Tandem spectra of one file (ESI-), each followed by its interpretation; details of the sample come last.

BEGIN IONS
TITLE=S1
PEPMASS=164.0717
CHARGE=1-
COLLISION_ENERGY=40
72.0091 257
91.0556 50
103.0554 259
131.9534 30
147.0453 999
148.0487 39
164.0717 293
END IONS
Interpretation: [M-H]- of C9H11NO2, probably Phenylalanine, NC(Cc1ccccc1)C(=O)O. Likely class: Carboxylic acids and derivatives. Estimated probability 0.74. Elutes at 1036 s.
Chance of each structure for C9H11NO2 [M-H]-: Phenylalanine, NC(Cc1ccccc1)C(=O)O, p=0.74 | not listed, p=0.26
Peak assignments: 164.0717: precursor | 147.0453: C9H7O2- (loss of NH3) | 103.0554: C8H7- (loss of CH3NO2) | 91.0556: C7H7- (*Cc1ccccc1) | 72.0091: C2H2NO2- (loss of C7H8)

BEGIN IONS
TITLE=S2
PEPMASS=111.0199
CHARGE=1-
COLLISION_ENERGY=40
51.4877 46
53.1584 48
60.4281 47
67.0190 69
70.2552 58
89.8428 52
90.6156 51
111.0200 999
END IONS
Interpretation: Ion formula C4H3N2O2-; adduct and structure open. This scan alone may not settle the call. Elutes at 1038 s.

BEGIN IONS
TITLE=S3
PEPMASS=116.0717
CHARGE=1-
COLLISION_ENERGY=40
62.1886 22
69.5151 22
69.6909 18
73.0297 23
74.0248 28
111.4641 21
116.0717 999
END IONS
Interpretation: Ion formula C5H10NO2-; adduct and structure open. Elutes at 1035 s.

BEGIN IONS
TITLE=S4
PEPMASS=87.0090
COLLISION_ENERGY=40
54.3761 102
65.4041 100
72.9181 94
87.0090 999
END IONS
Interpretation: Ion formula C3H3O3-; adduct and structure open. This scan alone may not settle the call. Elutes at 1038 s.

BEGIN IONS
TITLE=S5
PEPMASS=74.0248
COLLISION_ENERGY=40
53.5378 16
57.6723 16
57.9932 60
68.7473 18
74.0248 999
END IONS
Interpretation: Best ion formula, uncertain: C2H4NO2-. This scan alone may not settle the call. Estimated probability 0.77. Elutes at 1042 s.
Chance of each structure for C2H5NO2 [M-H]-: Acetohydroxamic acid, CC(=O)NO, p=0.21 | not listed, p=0.79
Peak assignments: 74.0248: precursor | 57.9932: CNO2- (loss of CH4)

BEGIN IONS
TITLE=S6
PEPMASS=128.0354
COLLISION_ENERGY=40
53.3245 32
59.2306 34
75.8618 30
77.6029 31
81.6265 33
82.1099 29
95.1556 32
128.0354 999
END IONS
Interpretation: Best ion formula, uncertain: C5H6NO3-. This scan alone may not settle the call. Elutes at 1048 s.

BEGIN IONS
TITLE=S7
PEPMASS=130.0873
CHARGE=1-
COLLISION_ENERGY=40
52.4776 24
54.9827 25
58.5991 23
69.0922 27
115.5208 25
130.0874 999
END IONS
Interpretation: Ion formula C6H12NO2-; adduct and structure open. This scan alone may not settle the call. Elutes at 1047 s.

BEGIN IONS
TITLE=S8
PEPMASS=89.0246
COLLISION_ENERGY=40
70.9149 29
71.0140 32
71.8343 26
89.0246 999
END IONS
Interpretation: Ion formula C3H5O3-; adduct and structure open. This scan alone may not settle the call. Elutes at 1047 s.

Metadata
Species: Mus musculus
Mass spectrometer: Thermo Q Exactive Orbitrap
Preparation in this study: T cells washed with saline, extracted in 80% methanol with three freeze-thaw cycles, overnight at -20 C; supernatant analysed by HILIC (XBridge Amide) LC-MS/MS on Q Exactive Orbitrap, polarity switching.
Extract: 80% methanol
Material: T cells
Sample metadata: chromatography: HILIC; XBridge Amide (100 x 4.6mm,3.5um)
